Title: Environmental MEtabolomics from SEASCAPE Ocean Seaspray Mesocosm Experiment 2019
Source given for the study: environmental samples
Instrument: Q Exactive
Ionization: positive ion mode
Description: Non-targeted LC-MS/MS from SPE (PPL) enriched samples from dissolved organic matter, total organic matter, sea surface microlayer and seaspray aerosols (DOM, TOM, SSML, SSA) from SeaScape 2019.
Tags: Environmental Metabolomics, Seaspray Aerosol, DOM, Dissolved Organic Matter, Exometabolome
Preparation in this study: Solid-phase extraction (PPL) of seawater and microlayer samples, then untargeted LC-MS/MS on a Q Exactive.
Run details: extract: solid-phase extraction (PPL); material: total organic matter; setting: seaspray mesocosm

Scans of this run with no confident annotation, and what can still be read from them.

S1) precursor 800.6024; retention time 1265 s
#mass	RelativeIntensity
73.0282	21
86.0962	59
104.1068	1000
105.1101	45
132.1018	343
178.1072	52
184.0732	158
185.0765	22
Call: Tentative composition C48H82NO8+.
Peak formulas, by exact mass: m/z 184.0732 C9H12O4+• | m/z 178.1072 C7H16NO4+ | m/z 132.1018 C6H14NO2+ | m/z 104.1068 C5H14NO+ | m/z 86.0962 C5H12N+

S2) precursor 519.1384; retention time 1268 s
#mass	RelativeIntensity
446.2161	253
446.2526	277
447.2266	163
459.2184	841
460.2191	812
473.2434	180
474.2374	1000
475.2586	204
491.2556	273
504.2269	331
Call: Reads as siloxane background ion. This scan alone may not settle the call. Confidence 0.93.

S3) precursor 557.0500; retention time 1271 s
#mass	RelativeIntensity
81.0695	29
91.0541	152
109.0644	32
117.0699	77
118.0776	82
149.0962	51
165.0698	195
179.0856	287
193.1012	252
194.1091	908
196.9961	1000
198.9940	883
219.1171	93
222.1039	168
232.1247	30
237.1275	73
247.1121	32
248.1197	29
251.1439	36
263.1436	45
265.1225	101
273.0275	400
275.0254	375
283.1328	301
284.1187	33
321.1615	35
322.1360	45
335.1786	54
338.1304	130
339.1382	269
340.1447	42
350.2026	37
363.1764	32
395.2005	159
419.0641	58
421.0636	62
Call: By mass alone: 149.0962 C10H13O+, 117.0699 C9H9+, 91.0541 C7H7+.

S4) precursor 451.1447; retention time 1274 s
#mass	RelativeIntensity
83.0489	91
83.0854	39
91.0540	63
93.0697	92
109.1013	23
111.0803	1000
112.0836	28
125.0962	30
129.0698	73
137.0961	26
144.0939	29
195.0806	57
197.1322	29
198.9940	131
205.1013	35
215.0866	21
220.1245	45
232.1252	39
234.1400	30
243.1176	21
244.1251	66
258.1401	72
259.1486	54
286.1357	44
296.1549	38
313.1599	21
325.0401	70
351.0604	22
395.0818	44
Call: Ranked ion formulas (unconfirmed): C26H24N2NaO2S+, score 0.10. By mass alone: 129.0698 C10H9+, 111.0803 C7H11O+, 93.0697 C7H9+, 91.0540 C7H7+, 83.0489 C5H7O+.

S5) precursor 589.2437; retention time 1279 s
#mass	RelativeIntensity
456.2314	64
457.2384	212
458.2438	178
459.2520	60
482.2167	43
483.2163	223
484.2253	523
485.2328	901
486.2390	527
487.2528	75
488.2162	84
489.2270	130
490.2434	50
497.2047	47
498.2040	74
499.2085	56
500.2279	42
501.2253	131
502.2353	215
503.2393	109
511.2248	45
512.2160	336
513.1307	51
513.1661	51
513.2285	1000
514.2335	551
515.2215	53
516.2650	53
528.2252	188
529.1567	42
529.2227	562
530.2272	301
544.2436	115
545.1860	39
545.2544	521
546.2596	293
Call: Losses from the precursor: CO2 to 545.2544, C2H4O2 to 529.2227.

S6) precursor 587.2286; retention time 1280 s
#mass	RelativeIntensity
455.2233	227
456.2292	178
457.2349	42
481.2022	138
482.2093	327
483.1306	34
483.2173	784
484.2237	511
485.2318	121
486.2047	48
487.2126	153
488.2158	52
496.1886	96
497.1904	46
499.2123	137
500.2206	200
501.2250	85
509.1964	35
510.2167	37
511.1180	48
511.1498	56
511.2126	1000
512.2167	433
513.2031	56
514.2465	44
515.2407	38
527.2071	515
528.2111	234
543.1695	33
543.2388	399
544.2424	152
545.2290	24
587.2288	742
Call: Tentative composition C35H31N4O5+. This scan alone may not settle the call. Confidence 0.73.
Peak formulas, by exact mass: m/z 587.2288 C35H31N4O5+ (precursor) | m/z 543.2388 C34H31N4O3+ | m/z 527.2071 C33H27N4O3+ | m/z 511.2126 C33H27N4O2+ | m/z 500.2206 C34H30NO3+ | m/z 499.2123 C32H27N4O2+ | m/z 487.2126 C31H27N4O2+ | m/z 485.2318 C32H29N4O+ | m/z 456.2292 C31H28N4+• | m/z 455.2233 C31H27N4+
Chance of each structure for C35H30N4O5 [M+H]+: 0.27 C=CC1=C(C)c2cc3[nH]c(c(C=CC(=O)O)c3C)c3c4nc(cc5[nH]c(cc1n2)c(C)c5C=C)C(C)=C4C(=O)C3C(=O)OC | 0.73 none of these

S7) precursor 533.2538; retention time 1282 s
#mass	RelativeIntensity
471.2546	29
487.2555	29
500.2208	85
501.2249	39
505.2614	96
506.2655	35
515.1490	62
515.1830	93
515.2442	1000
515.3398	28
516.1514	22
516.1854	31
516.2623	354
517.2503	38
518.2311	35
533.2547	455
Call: Tentative composition C33H33N4O3+. Confidence 0.50.
Peak formulas, by exact mass: m/z 533.2547 C33H33N4O3+ (precursor) | m/z 515.2442 C33H31N4O2+
Chance of each structure for C33H32N4O3 [M+H]+: 0.12 C=CC1=C(C)C2=NC1=CC1=NC(=CC3=C(C)C4=C(O)C5(O)C(=O)CCC6C(=C5C4=N3)NC(=C2)C6C)C(CC)=C1C | 0.03 C=CC1=C(C)C2=NC1=CC1=NC(=CC3=NC4=C5C6=NC(=C2)C(C)C6CCCC5(O)OC(=O)C4=C3C)C(CC)=C1C (in silico) | 0.85 none of these

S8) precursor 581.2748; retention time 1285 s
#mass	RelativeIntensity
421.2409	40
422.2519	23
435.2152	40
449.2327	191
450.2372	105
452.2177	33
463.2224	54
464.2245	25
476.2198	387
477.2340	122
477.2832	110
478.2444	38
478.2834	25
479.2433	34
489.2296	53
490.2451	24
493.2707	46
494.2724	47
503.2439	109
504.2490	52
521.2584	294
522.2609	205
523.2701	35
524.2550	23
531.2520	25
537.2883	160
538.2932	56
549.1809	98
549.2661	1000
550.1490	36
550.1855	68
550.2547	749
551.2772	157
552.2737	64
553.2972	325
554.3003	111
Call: Tentative composition C34H37N4O5+. This scan alone may not settle the call.

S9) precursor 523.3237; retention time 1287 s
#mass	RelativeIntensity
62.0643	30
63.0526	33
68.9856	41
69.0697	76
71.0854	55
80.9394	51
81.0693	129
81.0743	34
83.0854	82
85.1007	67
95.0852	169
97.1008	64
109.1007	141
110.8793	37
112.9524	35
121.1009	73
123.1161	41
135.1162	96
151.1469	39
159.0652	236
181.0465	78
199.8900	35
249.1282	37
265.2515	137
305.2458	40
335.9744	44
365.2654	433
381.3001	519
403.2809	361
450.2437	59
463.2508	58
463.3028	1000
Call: C27H48NaO8+; most likely C27H48O8 as [M+Na]+. No structure assigned. Confidence 0.96.
Peak formulas, by exact mass: m/z 463.3028 C25H44NaO6+ | m/z 403.2809 C23H40NaO4+ | m/z 381.3001 C23H41O4+ | m/z 365.2654 C20H38NaO4+ | m/z 305.2458 C18H34NaO2+ | m/z 265.2515 C18H33O+ | m/z 181.0465 C7H10NaO4+ | m/z 159.0652 C7H11O4+ | m/z 135.1162 C10H15+ | m/z 123.1161 C9H15+ | m/z 121.1009 C9H13+ | m/z 109.1007 C8H13+ | m/z 97.1008 C7H13+ | m/z 95.0852 C7H11+ | m/z 85.1007 C6H13+ | m/z 83.0854 C6H11+ | m/z 81.0693 C6H9+ | m/z 71.0854 C5H11+ | m/z 69.0697 C5H9+
Chance of each structure for C27H48O8 [M+Na]+: 0.30 2,3-diacetyloxypropyl 12-acetyloxyoctadecanoate, CCCCCCC(CCCCCCCCCCC(=O)OCC(COC(C)=O)OC(C)=O)OC(C)=O | 0.13 1,3-diacetyloxypropan-2-yl 12-acetyloxyoctadecanoate, CCCCCCC(CCCCCCCCCCC(=O)OC(COC(C)=O)COC(C)=O)OC(C)=O | 0.10 CCCCCCCC(CCCCCCCCCC(=O)OCC(COC(C)=O)OC(C)=O)OC(C)=O | 0.05 2,3-diacetyloxypropyl 10-acetyloxyoctadecanoate, CCCCCCCCC(CCCCCCCCC(=O)OCC(COC(C)=O)OC(C)=O)OC(C)=O | 0.04 2,3-diacetyloxypropyl 3-acetyloxyoctadecanoate, CCCCCCCCCCCCCCCC(CC(=O)OCC(COC(C)=O)OC(C)=O)OC(C)=O | 0.38 none of these

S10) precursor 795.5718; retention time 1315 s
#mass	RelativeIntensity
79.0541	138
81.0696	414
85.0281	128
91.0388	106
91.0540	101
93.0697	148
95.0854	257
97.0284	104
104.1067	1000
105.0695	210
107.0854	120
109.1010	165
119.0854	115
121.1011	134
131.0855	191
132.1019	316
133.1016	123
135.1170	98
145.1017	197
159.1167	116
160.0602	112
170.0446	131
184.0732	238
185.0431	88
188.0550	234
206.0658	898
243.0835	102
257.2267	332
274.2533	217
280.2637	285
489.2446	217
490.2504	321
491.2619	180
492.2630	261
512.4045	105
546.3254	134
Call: By mass alone: 170.0446 C7H8NO4+, 160.0602 C6H10NO4+, 159.1167 C12H15+, 135.1170 C10H15+, 133.1016 C10H13+, 132.1019 C6H14NO2+, 131.0855 C10H11+, 121.1011 C9H13+, 119.0854 C9H11+, 109.1010 C8H13+, 107.0854 C8H11+, 105.0695 C8H9+, 104.1067 C5H14NO+, 97.0284 C5H5O2+, 95.0854 C7H11+, 93.0697 C7H9+, 91.0540 C7H7+, 91.0388 C3H7O3+, 85.0281 C4H5O2+, 81.0696 C6H9+, 79.0541 C6H7+.

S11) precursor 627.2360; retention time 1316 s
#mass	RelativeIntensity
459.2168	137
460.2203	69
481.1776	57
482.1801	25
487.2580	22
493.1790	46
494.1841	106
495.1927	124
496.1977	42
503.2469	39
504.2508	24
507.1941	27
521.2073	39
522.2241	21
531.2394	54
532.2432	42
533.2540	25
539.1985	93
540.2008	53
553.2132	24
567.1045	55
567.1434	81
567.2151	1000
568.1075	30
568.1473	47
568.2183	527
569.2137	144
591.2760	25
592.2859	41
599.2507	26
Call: Losses from the precursor: C2H4O2 to 567.2151, C5H8O4 to 495.1927.

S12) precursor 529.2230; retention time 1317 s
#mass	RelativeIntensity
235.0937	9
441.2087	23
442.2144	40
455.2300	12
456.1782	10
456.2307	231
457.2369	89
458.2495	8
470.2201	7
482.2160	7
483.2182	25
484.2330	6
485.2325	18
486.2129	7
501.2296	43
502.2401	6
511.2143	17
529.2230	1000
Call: [M+H]+ of C33H28N4O3; a weak lead is Cc1cc(C)c(-c2c3nc(cc4nc(cc5[nH]c(c6c7[nH]c2cc7C(=O)OC6=O)CC5(C)C)C=C4)C=C3)c(C)c1 or something close to it. Confidence 0.51.
Peak formulas, by exact mass: m/z 529.2230 C33H29N4O3+ (precursor) | m/z 511.2143 C33H27N4O2+ | m/z 501.2296 C32H29N4O2+ | m/z 485.2325 C32H29N4O+ | m/z 483.2182 C32H27N4O+ | m/z 456.2307 C31H28N4+• | m/z 442.2144 C30H26N4+•
Chance of each structure for C33H28N4O3 [M+H]+: 0.30 Cc1cc(C)c(-c2c3nc(cc4nc(cc5[nH]c(c6c7[nH]c2cc7C(=O)OC6=O)CC5(C)C)C=C4)C=C3)c(C)c1 | 0.03 C=CC1=C(C)C2=NC1=CC1=NC(=CC3=NC4=C(C(=O)OC(=O)C4=C3C)C3=NC(=C2)C(C)=C3C=CC)C(CC)=C1C (in silico) | 0.67 none of these

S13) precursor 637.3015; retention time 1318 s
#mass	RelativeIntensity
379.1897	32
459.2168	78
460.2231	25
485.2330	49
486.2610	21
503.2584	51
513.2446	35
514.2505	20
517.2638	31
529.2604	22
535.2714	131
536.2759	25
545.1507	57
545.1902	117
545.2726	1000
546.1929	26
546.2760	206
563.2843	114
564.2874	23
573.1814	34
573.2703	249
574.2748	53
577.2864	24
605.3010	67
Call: Composition C37H41N4O6+; not identified further. This scan alone may not settle the call.

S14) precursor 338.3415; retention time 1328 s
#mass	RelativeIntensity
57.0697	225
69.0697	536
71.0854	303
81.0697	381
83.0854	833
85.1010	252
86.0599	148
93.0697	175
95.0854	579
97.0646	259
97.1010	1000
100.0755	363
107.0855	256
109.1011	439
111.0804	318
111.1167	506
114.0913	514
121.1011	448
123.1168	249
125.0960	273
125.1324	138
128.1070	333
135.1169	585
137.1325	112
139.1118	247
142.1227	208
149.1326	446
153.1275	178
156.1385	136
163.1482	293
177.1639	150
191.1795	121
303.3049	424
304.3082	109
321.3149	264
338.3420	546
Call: C22H44NO+; most likely C22H43NO as [M+H]+. No structure assigned. Class: Fatty Acyls. Confidence 0.97.
Peak formulas, by exact mass: m/z 338.3420 C22H44NO+ (precursor) | m/z 321.3149 C22H41O+ | m/z 303.3049 C22H39+ | m/z 177.1639 C13H21+ | m/z 163.1482 C12H19+ | m/z 156.1385 C9H18NO+ | m/z 153.1275 C10H17O+ | m/z 149.1326 C11H17+ | m/z 142.1227 C8H16NO+ | m/z 139.1118 C9H15O+ | m/z 137.1325 C10H17+ | m/z 135.1169 C10H15+ | m/z 128.1070 C7H14NO+ | m/z 125.1324 C9H17+ | m/z 125.0960 C8H13O+ | m/z 123.1168 C9H15+ | m/z 121.1011 C9H13+ | m/z 114.0913 C6H12NO+ | m/z 111.1167 C8H15+ | m/z 111.0804 C7H11O+ | m/z 109.1011 C8H13+ | m/z 107.0855 C8H11+ | m/z 100.0755 C5H10NO+ | m/z 97.1010 C7H13+ | m/z 97.0646 C6H9O+ | m/z 95.0854 C7H11+ | m/z 93.0697 C7H9+ | m/z 86.0599 C4H8NO+ | m/z 85.1010 C6H13+ | m/z 83.0854 C6H11+ | m/z 81.0697 C6H9+ | m/z 71.0854 C5H11+ | m/z 69.0697 C5H9+ | m/z 57.0697 C4H9+

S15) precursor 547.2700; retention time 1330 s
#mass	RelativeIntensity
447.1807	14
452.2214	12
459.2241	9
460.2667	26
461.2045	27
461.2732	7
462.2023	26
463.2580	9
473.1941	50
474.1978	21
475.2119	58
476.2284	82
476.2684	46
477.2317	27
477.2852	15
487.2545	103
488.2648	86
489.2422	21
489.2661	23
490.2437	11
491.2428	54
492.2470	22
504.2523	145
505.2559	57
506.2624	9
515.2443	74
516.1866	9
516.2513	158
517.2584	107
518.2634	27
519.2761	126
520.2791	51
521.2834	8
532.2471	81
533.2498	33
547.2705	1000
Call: Tentative composition C34H35N4O3+.

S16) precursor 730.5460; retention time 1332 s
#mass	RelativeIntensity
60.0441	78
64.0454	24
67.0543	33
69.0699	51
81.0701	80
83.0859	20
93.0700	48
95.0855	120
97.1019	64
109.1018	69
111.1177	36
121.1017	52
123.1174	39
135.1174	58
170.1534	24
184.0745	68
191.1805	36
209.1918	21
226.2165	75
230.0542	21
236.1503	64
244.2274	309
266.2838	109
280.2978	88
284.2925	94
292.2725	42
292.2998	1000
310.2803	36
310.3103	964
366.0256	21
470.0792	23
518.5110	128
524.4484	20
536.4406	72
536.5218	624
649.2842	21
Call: [M+H]+ of C40H75NO10; a weak lead is CCCCCCC=CCCCCCCCCCC(O)C(COC1OC(C(=O)O)C(O)C(O)C1O)NC(=O)C(O)CCCCCCCCCCCC or something close to it. Confidence 0.50.
Peak formulas, by exact mass: m/z 310.3103 C20H40NO+ | m/z 292.2998 C20H38N+ | m/z 266.2838 C18H36N+ | m/z 244.2274 C14H30NO2+ | m/z 226.2165 C14H28NO+ | m/z 135.1174 C10H15+ | m/z 121.1017 C9H13+ | m/z 109.1018 C8H13+ | m/z 97.1019 C7H13+ | m/z 95.0855 C7H11+ | m/z 93.0700 C7H9+ | m/z 81.0701 C6H9+ | m/z 69.0699 C5H9+ | m/z 60.0441 C2H6NO+
Chance of each structure for C40H75NO10 [M+H]+: 0.29 CCCCCCC=CCCCCCCCCCC(O)C(COC1OC(C(=O)O)C(O)C(O)C1O)NC(=O)C(O)CCCCCCCCCCCC | 0.71 none of these
